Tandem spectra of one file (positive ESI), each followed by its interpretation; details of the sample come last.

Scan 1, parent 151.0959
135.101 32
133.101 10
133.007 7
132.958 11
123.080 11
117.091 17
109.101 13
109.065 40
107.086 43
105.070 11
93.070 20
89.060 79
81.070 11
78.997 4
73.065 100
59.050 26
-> C6H15O4+; most likely C6H14O4 as [M+H]+. No structure assigned. Eluted at 34 s.

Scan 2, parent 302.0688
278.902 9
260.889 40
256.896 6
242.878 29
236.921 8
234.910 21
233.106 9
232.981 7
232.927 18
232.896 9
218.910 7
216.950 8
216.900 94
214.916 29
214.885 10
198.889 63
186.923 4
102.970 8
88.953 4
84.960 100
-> Reads as iron adduct ion (FeC8H23N2O4Cl+). Eluted at 69 s.

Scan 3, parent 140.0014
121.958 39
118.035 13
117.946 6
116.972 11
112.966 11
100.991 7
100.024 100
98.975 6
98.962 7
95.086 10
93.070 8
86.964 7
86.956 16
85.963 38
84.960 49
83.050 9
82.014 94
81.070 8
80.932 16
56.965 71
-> No formula scored well. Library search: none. Eluted at 73 s.

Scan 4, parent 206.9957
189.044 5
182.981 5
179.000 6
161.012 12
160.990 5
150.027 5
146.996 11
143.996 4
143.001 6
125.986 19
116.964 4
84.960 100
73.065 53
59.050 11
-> Likely metal adduct ion. Eluted at 81 s.

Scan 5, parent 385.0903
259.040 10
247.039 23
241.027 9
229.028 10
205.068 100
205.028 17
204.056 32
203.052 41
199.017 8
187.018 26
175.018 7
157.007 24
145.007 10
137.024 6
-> Precursor loses C6H12O6 to 205.028. Ranked ion formulas (unconfirmed): C18H17ClF3N2O2+ (100% of fragment height). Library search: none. Eluted at 91 s.

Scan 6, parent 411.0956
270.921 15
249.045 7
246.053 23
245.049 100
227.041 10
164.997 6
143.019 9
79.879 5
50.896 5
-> Ranked ion formulas (unconfirmed): C16H19N4O7S+ (76% of fragment height). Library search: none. Eluted at 93 s.

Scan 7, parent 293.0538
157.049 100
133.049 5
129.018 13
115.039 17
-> Fragments with one fitting formula: 115.039 C5H7O3+. Ranked ion formulas (unconfirmed): C16H9N2O4+ (84% of fragment height). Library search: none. Eluted at 101 s.

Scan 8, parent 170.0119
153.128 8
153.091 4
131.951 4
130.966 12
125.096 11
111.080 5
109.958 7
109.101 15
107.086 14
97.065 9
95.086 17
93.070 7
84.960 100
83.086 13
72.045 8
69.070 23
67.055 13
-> Fragments with one fitting formula: 72.045 C3H6NO+. No formula scored well. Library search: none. Eluted at 107 s.

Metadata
Listed for the study as a whole: Bacteria, Fungi
Acquired on: Q Exactive Plus
Setting: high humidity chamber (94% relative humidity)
Material: building material coupon swab
Data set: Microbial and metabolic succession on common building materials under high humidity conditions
